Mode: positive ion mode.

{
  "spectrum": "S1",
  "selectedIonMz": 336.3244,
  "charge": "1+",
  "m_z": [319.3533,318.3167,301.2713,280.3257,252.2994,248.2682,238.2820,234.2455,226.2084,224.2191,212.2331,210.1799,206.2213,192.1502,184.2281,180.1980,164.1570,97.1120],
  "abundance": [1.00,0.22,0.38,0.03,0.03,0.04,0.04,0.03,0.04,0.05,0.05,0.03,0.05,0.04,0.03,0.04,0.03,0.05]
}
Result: Ion formula C22H42NO+; adduct and structure open. A better scan would help confirm this. RT = 1780 s

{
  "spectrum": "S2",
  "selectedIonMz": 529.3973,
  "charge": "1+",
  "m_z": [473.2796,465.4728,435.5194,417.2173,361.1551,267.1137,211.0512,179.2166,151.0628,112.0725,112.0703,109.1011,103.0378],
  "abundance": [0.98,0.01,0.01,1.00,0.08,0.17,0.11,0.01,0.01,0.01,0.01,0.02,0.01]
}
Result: Tentative composition C32H53N2O4+. This ion alone may not settle the call. Some main peaks are unassigned, so the spectrum may be mixed. RT = 1765 s

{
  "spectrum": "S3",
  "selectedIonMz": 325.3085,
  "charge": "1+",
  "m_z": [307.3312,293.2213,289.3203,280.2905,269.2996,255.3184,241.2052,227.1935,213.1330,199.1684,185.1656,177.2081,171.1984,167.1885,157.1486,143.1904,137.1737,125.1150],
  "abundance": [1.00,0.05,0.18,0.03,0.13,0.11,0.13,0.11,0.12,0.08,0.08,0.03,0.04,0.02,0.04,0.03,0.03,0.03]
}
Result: Ion formula C21H41O2+; adduct and structure open. A better scan would help confirm this. Some main peaks are unassigned, so the spectrum may be mixed. RT = 1820 s

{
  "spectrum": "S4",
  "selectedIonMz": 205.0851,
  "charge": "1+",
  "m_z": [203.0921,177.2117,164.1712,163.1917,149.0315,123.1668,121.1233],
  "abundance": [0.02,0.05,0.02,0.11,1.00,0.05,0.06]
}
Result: Tentative composition C12H13O3+. Some main peaks are unassigned, so the spectrum may be mixed. RT = 1803 s

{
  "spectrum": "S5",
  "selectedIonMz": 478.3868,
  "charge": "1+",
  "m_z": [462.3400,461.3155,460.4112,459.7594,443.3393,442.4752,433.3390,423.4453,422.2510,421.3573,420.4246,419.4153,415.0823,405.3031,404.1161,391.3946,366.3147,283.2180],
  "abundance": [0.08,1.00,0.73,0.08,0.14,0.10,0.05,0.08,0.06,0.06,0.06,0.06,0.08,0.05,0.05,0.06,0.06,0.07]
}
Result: Ion formula C29H52NO4+; adduct and structure open. A better scan would help confirm this. Some main peaks are unassigned, so the spectrum may be mixed. RT = 1832 s

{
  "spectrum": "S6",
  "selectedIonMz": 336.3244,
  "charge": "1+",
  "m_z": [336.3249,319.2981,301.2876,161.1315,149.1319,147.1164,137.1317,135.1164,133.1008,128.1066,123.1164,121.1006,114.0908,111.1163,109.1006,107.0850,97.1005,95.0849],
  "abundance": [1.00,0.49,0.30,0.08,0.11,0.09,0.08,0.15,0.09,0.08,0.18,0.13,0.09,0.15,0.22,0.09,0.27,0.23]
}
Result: A weak lead: FA 22:2 amide, C22H41NO, [M+H]+. (p = 0.79). RT = 1849 s.
Peak formulas, by exact mass: 95.0849 = C7H11+; 97.1005 = C7H13+; 107.0850 = C8H11+; 109.1006 = C8H13+; 111.1163 = C8H15+; 114.0908 = C6H12NO+; 121.1006 = C9H13+; 123.1164 = C9H15+; 128.1066 = C7H14NO+; 133.1008 = C10H13+; 135.1164 = C10H15+; 137.1317 = C10H17+; 147.1164 = C11H15+; 149.1319 = C11H17+; 161.1315 = C12H17+; 301.2876 = C22H37+ loss of H2O + NH3; 319.2981 = C22H39O+ loss of NH3; 336.3249 = precursor

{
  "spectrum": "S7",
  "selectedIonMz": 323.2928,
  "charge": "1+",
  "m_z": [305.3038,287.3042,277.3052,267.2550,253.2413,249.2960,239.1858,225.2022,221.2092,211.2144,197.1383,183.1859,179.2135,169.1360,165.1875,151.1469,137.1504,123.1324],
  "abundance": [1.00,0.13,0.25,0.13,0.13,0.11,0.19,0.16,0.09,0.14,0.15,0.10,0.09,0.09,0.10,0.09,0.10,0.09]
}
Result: Ion formula C21H39O2+; adduct and structure open. A better scan would help confirm this. Some main peaks are unassigned, so the spectrum may be mixed. RT = 1766 s

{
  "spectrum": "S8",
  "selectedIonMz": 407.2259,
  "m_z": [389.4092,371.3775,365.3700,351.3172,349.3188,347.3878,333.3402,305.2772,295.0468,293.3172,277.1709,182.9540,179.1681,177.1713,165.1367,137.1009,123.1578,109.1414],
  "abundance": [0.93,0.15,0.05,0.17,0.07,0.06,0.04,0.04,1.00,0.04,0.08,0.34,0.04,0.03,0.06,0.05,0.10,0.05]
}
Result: Tentative composition C20H39O4S2+. A better scan would help confirm this. Some main peaks are unassigned, so the spectrum may be mixed. RT = 1784 s

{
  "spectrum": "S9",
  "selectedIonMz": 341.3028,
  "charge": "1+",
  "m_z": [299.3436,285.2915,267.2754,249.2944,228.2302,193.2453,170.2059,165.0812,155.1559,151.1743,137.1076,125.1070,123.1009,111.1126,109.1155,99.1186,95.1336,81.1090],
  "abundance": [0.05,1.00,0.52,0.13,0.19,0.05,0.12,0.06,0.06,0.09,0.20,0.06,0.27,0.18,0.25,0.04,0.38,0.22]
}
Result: Ion formula C21H41O3+; adduct and structure open. A better scan would help confirm this. RT = 1870 s

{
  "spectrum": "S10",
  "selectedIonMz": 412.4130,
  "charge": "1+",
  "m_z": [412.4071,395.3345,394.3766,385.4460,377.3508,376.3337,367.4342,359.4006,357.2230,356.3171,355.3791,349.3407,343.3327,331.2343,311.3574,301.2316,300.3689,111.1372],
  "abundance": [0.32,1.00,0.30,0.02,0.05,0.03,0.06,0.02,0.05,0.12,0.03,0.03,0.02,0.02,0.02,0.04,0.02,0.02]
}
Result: Tentative composition C26H54NO2+. A better scan would help confirm this. Some main peaks are unassigned, so the spectrum may be mixed. RT = 1778 s

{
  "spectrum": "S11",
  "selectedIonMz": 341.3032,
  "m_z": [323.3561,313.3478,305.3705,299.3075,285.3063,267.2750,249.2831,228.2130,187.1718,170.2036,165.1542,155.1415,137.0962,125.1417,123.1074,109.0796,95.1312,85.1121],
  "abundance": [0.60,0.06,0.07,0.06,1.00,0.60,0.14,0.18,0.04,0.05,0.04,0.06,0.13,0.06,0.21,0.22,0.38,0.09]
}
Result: Ion formula C21H41O3+; adduct and structure open. A better scan would help confirm this. RT = 1807 s

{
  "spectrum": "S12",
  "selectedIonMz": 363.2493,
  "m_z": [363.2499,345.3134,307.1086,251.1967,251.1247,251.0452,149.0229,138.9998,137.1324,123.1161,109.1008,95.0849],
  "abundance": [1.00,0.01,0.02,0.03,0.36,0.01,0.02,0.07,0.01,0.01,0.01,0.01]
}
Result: Tentatively Bis(2-ethylhexyl), CCCCC(CC)COC(=O)C=CC(=O)OCC(CC)CCCC (C20H36O4, [M+Na]+). Class: Fatty Acyls. (p = 0.50). RT = 1755 s.
Structure candidates for C20H36O4 [M+Na]+, most likely first: Bis(2-ethylhexyl), CCCCC(CC)COC(=O)C=CC(=O)OCC(CC)CCCC: 50%; 2-Butenedioic acid (2Z)-, dioctyl ester, CCCCCCCCOC(=O)C=CC(=O)OCCCCCCCC: 7%; bis(6-methylheptyl) (Z)-but-2-enedioate, CC(C)CCCCCOC(=O)C=CC(=O)OCCCCCC(C)C: 3%; not listed: 40%
Peak formulas, by exact mass: 138.9998 = C4H4NaO4+; 251.1247 = C12H20NaO4+; 251.1967 = C14H28NaO2+; 363.2499 = precursor

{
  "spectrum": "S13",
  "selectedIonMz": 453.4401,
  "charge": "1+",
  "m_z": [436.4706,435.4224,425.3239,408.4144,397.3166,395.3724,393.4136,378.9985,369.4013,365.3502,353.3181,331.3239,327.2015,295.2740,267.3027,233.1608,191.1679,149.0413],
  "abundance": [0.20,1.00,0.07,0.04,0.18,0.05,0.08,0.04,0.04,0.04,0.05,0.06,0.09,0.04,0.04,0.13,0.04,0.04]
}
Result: Ion formula C28H57N2O2+; adduct and structure open. A better scan would help confirm this. Some main peaks are unassigned, so the spectrum may be mixed. RT = 1848 s

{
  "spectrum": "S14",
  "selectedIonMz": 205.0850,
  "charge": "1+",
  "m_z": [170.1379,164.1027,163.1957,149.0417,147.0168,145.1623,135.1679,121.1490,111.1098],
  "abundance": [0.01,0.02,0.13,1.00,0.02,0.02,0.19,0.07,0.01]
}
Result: Tentative composition C12H13O3+. A better scan would help confirm this. Some main peaks are unassigned, so the spectrum may be mixed. RT = 1868 s

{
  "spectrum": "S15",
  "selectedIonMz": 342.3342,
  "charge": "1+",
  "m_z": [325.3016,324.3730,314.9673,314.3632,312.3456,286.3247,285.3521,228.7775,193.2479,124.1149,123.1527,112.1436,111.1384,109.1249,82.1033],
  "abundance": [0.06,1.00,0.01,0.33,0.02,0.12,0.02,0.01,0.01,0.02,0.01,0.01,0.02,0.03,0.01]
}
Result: Tentative composition C21H44NO2+. A better scan would help confirm this. Some main peaks are unassigned, so the spectrum may be mixed. RT = 1796 s

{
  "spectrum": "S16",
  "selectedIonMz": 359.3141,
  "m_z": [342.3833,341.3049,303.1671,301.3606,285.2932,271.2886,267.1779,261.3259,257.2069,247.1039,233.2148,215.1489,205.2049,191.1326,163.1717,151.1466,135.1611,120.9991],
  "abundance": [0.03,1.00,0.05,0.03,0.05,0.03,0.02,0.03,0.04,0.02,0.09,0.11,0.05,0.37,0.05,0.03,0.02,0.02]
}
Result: Likely formula C21H42O4 ([M+H]+, ion C21H43O4+). (p = 0.86). RT = 1851 s.
Peak formulas, by exact mass: 341.3049 = C21H41O3+ loss of H2O

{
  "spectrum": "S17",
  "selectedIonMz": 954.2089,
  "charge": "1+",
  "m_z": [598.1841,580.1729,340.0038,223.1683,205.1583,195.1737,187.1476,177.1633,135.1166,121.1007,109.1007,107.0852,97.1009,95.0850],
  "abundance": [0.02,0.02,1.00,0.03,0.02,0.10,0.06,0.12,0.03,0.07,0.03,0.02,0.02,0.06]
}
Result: Fragments with one fitting formula: 121.1007 C9H13+, 95.0850 C7H11+. No confident formula. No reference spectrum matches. RT = 1843 s

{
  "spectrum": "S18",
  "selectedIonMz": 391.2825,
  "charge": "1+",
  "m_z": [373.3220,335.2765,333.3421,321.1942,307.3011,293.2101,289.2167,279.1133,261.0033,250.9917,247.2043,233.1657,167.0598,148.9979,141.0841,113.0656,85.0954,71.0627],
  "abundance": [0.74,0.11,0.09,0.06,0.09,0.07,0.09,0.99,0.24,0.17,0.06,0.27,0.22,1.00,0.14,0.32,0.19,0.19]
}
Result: Tentative composition C24H39O4+. Some main peaks are unassigned, so the spectrum may be mixed. RT = 1761 s

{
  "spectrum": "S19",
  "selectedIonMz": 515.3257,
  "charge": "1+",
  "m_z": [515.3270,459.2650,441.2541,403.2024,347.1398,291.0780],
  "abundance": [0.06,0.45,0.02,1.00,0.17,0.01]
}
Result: Likely formula C31H47O4P ([M+H]+, ion C31H48O4P+). (p = 0.85). RT = 1809 s.
Peak formulas, by exact mass: 347.1398 = C19H24O4P+; 403.2024 = C23H32O4P+; 459.2650 = C27H40O4P+ loss of C4H8; 515.3270 = precursor

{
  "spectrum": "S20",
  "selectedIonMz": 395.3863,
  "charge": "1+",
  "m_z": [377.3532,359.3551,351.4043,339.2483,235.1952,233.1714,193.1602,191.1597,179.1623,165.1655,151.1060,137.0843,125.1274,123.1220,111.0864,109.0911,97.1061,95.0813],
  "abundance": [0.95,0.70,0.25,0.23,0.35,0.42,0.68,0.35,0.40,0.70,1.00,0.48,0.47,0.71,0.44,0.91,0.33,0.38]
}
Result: Ion formula C26H51O2+; adduct and structure open. A better scan would help confirm this. Some main peaks are unassigned, so the spectrum may be mixed. RT = 1795 s

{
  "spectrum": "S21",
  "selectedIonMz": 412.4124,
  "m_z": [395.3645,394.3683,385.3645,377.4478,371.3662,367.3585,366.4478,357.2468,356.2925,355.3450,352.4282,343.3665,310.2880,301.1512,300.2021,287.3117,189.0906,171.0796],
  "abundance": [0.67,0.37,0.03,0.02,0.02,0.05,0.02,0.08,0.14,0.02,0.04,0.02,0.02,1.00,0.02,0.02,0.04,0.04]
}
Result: Tentative composition C26H54NO2+. A better scan would help confirm this. Some main peaks are unassigned, so the spectrum may be mixed. RT = 1842 s

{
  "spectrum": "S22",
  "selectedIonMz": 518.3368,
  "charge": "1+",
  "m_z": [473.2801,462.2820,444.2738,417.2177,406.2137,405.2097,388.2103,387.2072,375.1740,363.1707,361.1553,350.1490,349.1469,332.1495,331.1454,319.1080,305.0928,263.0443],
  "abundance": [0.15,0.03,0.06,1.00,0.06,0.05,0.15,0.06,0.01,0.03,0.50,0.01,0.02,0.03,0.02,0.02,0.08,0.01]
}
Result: Mass differences fit C2H7N to 473.2801. Candidate ion formulas, none certain: C30H49NO4P+, score 0.26. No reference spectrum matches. RT = 1798 s

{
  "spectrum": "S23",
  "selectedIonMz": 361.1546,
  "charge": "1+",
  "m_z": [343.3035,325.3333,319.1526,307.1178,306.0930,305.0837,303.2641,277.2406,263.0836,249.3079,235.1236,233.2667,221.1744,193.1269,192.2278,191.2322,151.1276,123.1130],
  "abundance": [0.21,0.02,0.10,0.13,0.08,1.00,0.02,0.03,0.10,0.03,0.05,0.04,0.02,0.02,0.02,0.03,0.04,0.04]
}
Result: Tentative composition C19H22FN2O4+. A better scan would help confirm this. RT = 1798 s

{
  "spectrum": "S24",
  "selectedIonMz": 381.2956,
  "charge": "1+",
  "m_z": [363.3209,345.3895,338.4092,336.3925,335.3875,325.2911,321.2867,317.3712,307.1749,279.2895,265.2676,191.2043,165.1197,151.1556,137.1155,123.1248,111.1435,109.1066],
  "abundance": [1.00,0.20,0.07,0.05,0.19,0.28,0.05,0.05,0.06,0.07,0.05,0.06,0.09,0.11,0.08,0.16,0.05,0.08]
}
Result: Tentative composition C21H42NaO4+. A better scan would help confirm this. RT = 1812 s

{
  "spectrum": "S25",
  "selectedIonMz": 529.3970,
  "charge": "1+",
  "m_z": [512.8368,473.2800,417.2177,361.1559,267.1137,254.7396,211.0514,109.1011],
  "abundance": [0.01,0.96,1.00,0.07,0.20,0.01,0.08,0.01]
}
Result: Tentative composition C32H53N2O4+. This ion alone may not settle the call. Some main peaks are unassigned, so the spectrum may be mixed. RT = 1830 s

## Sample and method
Species: Homo sapiens
Acquired on: LTQ Orbitrap Velos
Treatment: icMERS-CoV infection
Method: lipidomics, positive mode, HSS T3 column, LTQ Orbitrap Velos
Time: 24 h
Extract: MPLEx chloroform phase (lipids)
Material: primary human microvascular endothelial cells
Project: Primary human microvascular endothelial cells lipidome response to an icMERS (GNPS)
